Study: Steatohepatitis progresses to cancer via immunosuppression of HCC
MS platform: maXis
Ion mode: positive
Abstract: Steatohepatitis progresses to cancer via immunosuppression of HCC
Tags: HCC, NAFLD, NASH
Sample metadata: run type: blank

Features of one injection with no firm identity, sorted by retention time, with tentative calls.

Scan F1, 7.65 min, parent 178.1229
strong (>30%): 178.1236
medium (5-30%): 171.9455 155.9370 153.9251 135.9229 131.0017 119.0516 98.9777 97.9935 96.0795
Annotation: Tentative composition C11H16NO+. This scan alone may not settle the call.

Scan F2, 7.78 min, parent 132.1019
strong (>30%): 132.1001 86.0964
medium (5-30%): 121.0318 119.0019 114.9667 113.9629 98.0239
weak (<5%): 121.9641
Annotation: Mass differences fit CH2O2 to 86.0964. Tentative formulas, best first: C6H14NO2+ (36% of fragment height). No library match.

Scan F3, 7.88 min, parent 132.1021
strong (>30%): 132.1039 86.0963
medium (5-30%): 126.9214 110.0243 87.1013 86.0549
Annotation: Mass differences fit CH2O2 to 86.0963. Tentative formulas, best first: C6H14NO2+ (41% of fragment height). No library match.

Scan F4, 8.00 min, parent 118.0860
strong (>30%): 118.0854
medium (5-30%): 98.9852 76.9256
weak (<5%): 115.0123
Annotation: Tentative composition C5H12NO2+.

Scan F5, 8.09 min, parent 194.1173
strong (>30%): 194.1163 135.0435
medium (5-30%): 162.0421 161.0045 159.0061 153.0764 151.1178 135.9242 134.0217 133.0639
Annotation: Mass differences fit C3H9N to 135.0435. Fragment formulas: 135.0435 C8H7O2+, 133.0639 C9H9O+. Tentative composition C11H16NO2+.

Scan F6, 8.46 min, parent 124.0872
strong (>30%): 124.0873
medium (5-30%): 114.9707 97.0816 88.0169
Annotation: Composition C6H10N3+; not identified further. This scan alone may not settle the call.

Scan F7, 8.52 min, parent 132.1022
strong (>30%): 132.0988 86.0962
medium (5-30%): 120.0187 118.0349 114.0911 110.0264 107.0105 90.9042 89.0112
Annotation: Mass differences fit H2O to 114.0911, CH2O2 to 86.0962. Tentative formulas, best first: C6H14NO2+ (39% of fragment height). Top candidate: [M+H]+ of C6H13NO2. Assuming C6H14NO2+: peaks explained: 114.0911 C6H12NO+, 86.0962 C5H12N+. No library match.

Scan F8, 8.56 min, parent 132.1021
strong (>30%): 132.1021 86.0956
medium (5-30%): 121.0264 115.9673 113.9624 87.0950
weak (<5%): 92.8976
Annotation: Mass differences fit CH2O2 to 86.0956. [M+H]+ of C6H13NO2; a weak lead is Leucine, CC(C)CC(N)C(=O)O or something close to it. Class: Carboxylic acids and derivatives. Estimated probability 0.51.
Candidates for C6H13NO2 [M+H]+, with the chance of each: 0.51 Leucine, CC(C)CC(N)C(=O)O | 0.07 Isoleucine, CCC(C)C(N)C(=O)O | 0.42 something else

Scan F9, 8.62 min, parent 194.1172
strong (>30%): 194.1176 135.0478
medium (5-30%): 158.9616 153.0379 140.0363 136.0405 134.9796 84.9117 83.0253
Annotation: Composition C11H16NO2+; not identified further. This scan alone may not settle the call.

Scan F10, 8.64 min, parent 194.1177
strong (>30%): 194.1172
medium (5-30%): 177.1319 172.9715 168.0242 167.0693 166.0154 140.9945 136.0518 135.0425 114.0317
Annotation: Tentative composition C11H16NO2+.

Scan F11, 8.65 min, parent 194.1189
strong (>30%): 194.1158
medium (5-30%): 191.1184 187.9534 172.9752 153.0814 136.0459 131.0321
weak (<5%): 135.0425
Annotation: Composition C11H16NO2+; not identified further. This scan alone may not settle the call.

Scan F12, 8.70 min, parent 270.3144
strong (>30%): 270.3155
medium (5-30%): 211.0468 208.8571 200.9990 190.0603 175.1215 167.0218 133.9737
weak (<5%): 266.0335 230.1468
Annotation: Tentative composition C18H40N+. This scan alone may not settle the call.

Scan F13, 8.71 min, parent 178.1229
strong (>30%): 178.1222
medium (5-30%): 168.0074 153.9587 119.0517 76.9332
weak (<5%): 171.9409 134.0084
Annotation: Composition C11H16NO+; not identified further. This scan alone may not settle the call.

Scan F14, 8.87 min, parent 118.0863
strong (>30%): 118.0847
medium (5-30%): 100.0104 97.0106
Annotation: Tentative composition C5H12NO2+. This scan alone may not settle the call.

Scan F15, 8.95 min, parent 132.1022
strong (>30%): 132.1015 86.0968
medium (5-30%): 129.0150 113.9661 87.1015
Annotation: Mass differences fit CH2O2 to 86.0968. [M+H]+ of C6H13NO2; a weak lead is Leucine, CC(C)CC(N)C(=O)O or something close to it. Class: Carboxylic acids and derivatives. Estimated probability 0.61.
Candidates for C6H13NO2 [M+H]+, with the chance of each: 0.61 Leucine, CC(C)CC(N)C(=O)O | 0.07 Isoleucine, CCC(C)C(N)C(=O)O | 0.32 something else

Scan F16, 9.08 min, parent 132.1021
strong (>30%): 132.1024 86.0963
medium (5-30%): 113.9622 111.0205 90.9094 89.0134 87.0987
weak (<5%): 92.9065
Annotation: Mass differences fit CH2O2 to 86.0963. Ion C6H14NO2+, likely [M+H]+ of C6H13NO2; structure open. Class: Carboxylic acids and derivatives. This scan alone may not settle the call. Estimated probability 0.92.
Candidates for C6H13NO2 [M+H]+, with the chance of each: 0.41 Leucine, CC(C)CC(N)C(=O)O | 0.09 Isoleucine, CCC(C)C(N)C(=O)O | 0.50 something else

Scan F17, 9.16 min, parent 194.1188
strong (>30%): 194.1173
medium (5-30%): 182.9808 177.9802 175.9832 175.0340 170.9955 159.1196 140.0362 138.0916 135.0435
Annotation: Tentative composition C11H16NO2+. This scan alone may not settle the call.

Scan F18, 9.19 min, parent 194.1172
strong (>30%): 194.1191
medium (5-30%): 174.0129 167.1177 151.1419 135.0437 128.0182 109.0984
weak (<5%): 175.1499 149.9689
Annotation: Mass differences fit C3H9N to 135.0437. Tentative composition C11H16NO2+. This scan alone may not settle the call.

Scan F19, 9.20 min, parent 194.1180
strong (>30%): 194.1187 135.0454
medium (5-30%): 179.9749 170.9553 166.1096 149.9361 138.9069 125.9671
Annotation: Mass differences fit C3H9N to 135.0454. Tentative composition C11H16NO2+.

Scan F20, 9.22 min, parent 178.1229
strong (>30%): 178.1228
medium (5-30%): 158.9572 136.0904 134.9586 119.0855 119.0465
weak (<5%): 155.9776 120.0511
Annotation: Composition C11H16NO+; not identified further. This scan alone may not settle the call.

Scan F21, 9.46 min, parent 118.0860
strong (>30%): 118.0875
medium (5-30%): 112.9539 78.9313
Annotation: Tentative composition C5H12NO2+. This scan alone may not settle the call.

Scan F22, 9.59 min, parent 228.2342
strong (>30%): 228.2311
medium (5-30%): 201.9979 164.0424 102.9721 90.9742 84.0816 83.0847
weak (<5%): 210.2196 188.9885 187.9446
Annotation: Tentative composition C14H30NO+. This scan alone may not settle the call.

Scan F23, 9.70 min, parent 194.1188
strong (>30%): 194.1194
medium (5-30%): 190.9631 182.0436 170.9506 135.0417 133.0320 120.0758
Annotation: Tentative composition C11H16NO2+. This scan alone may not settle the call.

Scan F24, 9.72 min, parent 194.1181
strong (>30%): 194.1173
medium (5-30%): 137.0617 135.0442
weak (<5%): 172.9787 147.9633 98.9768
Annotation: Mass differences fit C3H9N to 135.0442. Tentative composition C11H16NO2+. Estimated probability 0.74.

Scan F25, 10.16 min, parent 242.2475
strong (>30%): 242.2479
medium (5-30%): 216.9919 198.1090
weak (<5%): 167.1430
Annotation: Composition C15H32NO+; not identified further. This scan alone may not settle the call.

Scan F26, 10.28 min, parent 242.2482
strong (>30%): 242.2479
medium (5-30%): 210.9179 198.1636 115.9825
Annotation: Tentative composition C15H32NO+. This scan alone may not settle the call.

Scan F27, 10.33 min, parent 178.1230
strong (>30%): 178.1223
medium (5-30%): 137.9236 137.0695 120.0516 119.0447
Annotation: Tentative composition C11H16NO+. This scan alone may not settle the call.

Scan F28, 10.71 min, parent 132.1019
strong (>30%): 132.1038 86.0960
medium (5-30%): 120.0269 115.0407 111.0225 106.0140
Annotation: Mass differences fit CH2O2 to 86.0960. Tentative formulas, best first: C6H14NO2+ (45% of fragment height). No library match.

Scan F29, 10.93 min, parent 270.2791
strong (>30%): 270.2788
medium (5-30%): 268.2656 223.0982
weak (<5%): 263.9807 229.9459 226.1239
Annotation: Tentative composition C17H36NO+.

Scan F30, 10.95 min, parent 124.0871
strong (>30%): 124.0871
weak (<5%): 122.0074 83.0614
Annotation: Composition C6H10N3+; not identified further. This scan alone may not settle the call.

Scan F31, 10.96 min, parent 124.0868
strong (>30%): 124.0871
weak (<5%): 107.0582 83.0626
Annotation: Composition C6H10N3+; not identified further. This scan alone may not settle the call.

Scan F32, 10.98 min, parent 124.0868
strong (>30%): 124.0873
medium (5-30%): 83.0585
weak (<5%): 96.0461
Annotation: Composition C6H10N3+; not identified further. This scan alone may not settle the call.

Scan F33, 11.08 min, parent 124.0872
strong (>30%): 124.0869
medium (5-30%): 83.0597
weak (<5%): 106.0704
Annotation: Composition C6H10N3+; not identified further. This scan alone may not settle the call. Estimated probability 0.98.

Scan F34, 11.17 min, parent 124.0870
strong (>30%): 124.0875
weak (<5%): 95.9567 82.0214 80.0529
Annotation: Composition C6H10N3+; not identified further. This scan alone may not settle the call.
